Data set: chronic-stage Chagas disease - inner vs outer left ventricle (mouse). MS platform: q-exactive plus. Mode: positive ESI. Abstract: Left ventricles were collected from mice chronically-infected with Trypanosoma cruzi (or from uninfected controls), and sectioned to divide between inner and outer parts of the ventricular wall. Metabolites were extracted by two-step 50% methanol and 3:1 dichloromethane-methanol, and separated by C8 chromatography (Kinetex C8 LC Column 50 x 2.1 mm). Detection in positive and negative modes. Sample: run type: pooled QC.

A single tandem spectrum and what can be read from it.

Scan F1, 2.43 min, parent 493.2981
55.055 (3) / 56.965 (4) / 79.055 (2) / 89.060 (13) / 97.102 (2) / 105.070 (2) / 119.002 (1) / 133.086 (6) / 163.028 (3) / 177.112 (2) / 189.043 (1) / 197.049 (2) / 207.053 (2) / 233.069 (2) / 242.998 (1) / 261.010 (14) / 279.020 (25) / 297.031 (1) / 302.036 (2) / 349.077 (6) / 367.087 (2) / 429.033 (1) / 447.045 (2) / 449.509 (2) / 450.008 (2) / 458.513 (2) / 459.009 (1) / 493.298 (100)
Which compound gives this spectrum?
Composition C22H46NaO10+; not identified further. Another ion of the same compound would help confirm this.
